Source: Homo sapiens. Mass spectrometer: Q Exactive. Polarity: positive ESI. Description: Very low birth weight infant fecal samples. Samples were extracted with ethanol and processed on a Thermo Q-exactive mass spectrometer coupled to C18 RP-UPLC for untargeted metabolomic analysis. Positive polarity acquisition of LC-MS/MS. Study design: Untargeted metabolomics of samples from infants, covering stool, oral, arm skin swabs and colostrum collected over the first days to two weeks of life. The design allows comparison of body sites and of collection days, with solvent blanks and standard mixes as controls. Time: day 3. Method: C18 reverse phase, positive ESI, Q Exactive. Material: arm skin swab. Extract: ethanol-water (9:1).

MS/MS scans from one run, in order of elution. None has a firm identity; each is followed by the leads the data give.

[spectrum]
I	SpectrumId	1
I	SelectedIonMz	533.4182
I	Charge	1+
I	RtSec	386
533.416   239 (C31H58NaO5+ (precursor));
417.264   25;
346.957   24;
250.150   104;
249.167   40;
249.146   999 (C13H22NaO3+);
90.124   22;
83.973   26
Assignment: Best ion formula, uncertain: C31H58NaO5+. This scan alone may not settle the call. (p = 0.67)

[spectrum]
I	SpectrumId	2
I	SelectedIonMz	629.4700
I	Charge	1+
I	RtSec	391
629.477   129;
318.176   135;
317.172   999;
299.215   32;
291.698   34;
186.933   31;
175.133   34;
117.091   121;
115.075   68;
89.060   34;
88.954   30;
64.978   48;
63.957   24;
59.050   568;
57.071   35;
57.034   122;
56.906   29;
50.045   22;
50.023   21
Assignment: Small ions: 117.091 C6H13O2+, 115.075 C6H11O2+, 59.050 C3H7O+, 57.034 C3H5O+. Formula: undetermined. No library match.

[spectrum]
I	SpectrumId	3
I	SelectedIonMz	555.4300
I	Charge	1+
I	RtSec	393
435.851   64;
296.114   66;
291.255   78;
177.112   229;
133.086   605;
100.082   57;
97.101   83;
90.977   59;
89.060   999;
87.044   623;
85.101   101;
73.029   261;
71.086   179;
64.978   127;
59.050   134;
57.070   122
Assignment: Small ions: 97.101 C7H13+, 89.060 C4H9O2+, 87.044 C4H7O2+, 85.101 C6H13+, 73.029 C3H5O2+, 71.086 C5H11+, 59.050 C3H7O+, 57.070 C4H9+. Possible markers: 89.060 (polyethylene glycol unit). Formula: undetermined. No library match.

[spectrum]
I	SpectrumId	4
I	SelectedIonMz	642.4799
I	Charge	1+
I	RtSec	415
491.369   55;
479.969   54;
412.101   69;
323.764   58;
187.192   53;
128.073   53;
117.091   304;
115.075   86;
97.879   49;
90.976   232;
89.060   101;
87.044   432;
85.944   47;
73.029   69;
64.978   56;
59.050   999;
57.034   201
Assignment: Small ions: 117.091 C6H13O2+, 89.060 C4H9O2+, 87.044 C4H7O2+, 73.029 C3H5O2+, 59.050 C3H7O+, 57.034 C3H5O+. Formula: undetermined. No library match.

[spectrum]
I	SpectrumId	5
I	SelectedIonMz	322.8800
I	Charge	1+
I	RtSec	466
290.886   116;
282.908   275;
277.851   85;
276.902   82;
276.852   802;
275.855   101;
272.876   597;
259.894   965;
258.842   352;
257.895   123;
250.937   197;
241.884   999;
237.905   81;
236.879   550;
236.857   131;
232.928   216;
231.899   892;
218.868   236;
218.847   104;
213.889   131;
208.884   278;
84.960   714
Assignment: Likely inorganic or metal-containing ion. (p = 0.80)
